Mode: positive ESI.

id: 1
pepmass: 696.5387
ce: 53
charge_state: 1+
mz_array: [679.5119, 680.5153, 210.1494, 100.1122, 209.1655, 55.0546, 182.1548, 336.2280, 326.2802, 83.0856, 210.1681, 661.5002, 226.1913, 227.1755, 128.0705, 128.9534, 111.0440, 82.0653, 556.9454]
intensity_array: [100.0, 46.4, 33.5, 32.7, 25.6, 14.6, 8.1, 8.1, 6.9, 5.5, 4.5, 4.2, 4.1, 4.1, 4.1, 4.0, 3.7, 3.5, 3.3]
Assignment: Mass differences fit NH3 to 679.5119. Main product ions: 679.5119 C36H67N6O6+, 210.1494 C12H20NO2+, 209.1655 C12H21N2O+, 100.1122 C6H14N+. Tentatively O=C1CCCCC(=O)NCCCCCCNC(=O)CCCCC(=O)NCCCCCCNC(=O)CCCCC(=O)NCCCCCCN1 or a related isomer (C36H66N6O6, [M+NH4]+). Eluted at 30.6 min.
Structure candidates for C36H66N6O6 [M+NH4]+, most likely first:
- O=C1CCCCC(=O)NCCCCCCNC(=O)CCCCC(=O)NCCCCCCNC(=O)CCCCC(=O)NCCCCCCN1 (0.41)
- something else (0.59)

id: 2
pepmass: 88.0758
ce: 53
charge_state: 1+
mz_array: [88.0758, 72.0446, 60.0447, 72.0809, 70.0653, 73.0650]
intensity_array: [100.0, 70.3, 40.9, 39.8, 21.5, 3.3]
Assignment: Mass differences fit H2O to 70.0653, C2H4 to 60.0447. Tentative composition C4H10NO+. The call may need more than this one scan. Eluted at 30.3 min.
Structure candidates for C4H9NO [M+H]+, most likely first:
- Butyramide, CCCC(N)=O (0.11)
- Dimethylacetamide, CC(=O)N(C)C (0.09)
- Isobutyramide, CC(C)C(N)=O (0.04)
- 3-aminobut-3-en-1-ol, C=C(N)CCO (0.04)
- something else (0.72)

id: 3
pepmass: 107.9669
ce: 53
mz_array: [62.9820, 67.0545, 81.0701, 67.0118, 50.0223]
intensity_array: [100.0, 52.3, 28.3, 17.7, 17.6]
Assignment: No confident match or formula. Eluted at 30.4 min.

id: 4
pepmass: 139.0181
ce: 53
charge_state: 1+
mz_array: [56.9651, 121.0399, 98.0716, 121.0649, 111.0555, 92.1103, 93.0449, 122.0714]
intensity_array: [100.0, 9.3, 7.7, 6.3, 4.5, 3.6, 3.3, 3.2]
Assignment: Not annotated. Eluted at 30.3 min.

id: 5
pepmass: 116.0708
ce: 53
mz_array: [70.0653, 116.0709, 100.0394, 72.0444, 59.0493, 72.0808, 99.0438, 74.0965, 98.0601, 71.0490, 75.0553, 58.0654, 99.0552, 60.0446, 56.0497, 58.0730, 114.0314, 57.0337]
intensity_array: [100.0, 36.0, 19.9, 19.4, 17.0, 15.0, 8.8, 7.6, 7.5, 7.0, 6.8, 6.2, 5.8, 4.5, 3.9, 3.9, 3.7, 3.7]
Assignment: Mass differences fit CO2 to 72.0808, CH2O2 to 70.0653. Likely Proline, O=C(O)C1CCCN1 (C5H9NO2, [M+H]+). Eluted at 30.4 min.
Structure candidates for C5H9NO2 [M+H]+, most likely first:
- Proline, O=C(O)C1CCCN1 (0.79)
- 2-iminopentanoic acid, CCCC(=N)C(=O)O (0.05)
- 2-(prop-1-enylamino)acetic acid, CC=CNCC(=O)O (0.04)
- something else (0.12)

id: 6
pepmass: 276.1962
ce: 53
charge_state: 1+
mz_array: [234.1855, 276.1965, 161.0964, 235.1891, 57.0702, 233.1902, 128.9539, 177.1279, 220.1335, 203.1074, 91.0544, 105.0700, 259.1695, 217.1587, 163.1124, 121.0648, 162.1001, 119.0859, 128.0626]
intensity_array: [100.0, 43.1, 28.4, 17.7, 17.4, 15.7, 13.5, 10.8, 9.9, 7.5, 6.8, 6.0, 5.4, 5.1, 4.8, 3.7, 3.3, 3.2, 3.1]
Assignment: Mass differences fit C2H2O to 234.1855, HNCO to 233.1902. Assigned ions: 234.1855 C15H24NO+, 233.1902 C16H25O+, 161.0964 C11H13O+, 57.0702 C4H9+. C17H26NO2+; most likely C17H25NO2 as [M+H]+. No structure assigned. Eluted at 30.3 min.

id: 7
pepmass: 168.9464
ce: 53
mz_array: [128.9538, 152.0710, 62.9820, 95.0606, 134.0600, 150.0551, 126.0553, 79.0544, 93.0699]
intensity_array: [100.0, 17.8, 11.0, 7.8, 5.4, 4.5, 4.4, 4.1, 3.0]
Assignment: No annotation. Eluted at 30.3 min.

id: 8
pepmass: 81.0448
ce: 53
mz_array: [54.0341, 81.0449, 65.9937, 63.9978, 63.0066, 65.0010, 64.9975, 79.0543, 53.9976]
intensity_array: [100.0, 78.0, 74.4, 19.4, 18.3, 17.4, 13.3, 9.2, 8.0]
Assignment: Mass differences fit HCN to 54.0341. C4H5N2+; most likely C4H4N2 as [M+H]+. No structure assigned. Eluted at 30.3 min.

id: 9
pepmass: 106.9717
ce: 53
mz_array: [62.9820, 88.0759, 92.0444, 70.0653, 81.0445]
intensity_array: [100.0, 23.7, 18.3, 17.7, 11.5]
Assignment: Mass differences fit CO2 to 62.9820. Eluted at 30.5 min.

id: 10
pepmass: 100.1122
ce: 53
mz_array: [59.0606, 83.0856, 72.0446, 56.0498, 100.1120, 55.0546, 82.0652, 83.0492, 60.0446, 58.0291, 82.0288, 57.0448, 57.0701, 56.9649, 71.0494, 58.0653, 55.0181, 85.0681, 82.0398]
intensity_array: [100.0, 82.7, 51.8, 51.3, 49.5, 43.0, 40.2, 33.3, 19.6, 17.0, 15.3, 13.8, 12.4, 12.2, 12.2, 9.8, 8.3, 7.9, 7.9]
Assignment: Mass differences fit NH3 to 83.0856, C2H7N to 55.0546. C6H14N+; most likely C6H13N as [M+H]+. No structure assigned. The spectrum may be mixed. Eluted at 30.4 min.

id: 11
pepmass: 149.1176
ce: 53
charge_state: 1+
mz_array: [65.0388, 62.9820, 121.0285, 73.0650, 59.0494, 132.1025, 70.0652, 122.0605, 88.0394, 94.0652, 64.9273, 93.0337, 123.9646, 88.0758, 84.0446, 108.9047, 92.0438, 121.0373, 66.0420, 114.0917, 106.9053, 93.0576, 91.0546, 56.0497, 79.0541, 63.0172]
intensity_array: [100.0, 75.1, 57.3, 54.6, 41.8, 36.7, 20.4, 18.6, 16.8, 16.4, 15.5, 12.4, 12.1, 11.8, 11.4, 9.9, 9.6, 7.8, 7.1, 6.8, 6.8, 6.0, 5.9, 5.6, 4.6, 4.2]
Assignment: Small ions: 73.0650 C4H9O+, 70.0652 C4H8N+, 59.0494 C3H7O+. Possible markers: 70.0652 (proline immonium). The spectrum may be mixed. Eluted at 30.2 min.

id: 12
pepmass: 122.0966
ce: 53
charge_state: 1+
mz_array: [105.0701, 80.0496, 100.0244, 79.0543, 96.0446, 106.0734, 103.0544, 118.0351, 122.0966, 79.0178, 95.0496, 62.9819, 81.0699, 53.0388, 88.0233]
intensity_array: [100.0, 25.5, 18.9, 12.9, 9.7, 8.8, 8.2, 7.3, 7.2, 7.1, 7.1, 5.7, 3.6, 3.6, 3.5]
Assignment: Mass differences fit NH3 to 105.0701, C3H6 to 80.0496. C8H12N+; most likely C8H11N as [M+H]+. No structure assigned. Eluted at 30.3 min.
Structure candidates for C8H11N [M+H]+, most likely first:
- Phenethylamine, NCCc1ccccc1 (0.15)
- 2,6-Xylidine, Cc1cccc(C)c1N (0.06)
- something else (0.79)

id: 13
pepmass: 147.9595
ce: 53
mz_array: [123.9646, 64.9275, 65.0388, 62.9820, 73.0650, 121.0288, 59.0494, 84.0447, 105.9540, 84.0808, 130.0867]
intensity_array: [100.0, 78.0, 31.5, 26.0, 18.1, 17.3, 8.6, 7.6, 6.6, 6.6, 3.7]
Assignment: Unassigned. Eluted at 30.3 min.

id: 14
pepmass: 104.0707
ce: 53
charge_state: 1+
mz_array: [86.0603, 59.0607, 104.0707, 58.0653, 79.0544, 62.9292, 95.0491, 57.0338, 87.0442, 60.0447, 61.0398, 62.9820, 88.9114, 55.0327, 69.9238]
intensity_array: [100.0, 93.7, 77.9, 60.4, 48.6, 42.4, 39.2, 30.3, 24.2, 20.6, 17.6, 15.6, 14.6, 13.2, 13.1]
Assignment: Mass differences fit NH3 to 87.0442, H2O to 86.0603, CH2O2 to 58.0653. C4H10NO2+; most likely C4H9NO2 as [M+H]+. No structure assigned. Eluted at 30.8 min.

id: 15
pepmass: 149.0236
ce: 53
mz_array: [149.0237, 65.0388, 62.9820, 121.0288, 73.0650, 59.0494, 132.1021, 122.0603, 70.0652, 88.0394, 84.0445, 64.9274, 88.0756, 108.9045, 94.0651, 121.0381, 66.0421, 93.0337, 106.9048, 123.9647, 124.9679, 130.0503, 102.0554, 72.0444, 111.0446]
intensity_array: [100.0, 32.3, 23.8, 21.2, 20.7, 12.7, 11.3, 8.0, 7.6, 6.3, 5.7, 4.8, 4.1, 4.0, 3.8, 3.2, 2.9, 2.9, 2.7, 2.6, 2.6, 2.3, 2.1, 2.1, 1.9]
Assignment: Mass differences fit CO to 121.0288. Small ions: 88.0394 C3H6NO2+, 84.0445 C4H6NO+, 70.0652 C4H8N+. Possible markers: 84.0445 (glutamate or glutamine fragment), 70.0652 (proline immonium). The spectrum may be mixed. Eluted at 30.3 min.

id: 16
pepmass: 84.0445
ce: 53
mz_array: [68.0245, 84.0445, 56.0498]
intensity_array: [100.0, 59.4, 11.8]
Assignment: Mass differences fit CO to 56.0498. Tentative composition C4H6NO+. Possibly formed in the source. Eluted at 30.7 min.

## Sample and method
Species named by the depositors: Mus musculus
MS platform: Thermo Q Exactive Orbitrap
Study design: Germ-free NOD mice were colonized with stool microbiota from human trial participants who did or did not respond to short-chain fatty acid biotherapy. Stool metabolomes of the pups were compared between mice receiving responder and non-responder microbiota.
Sample: material: Feces; chromatography: HILIC; Merck SeQuant ZIC-pHILIC (150 x 2.1mm,5um)
Data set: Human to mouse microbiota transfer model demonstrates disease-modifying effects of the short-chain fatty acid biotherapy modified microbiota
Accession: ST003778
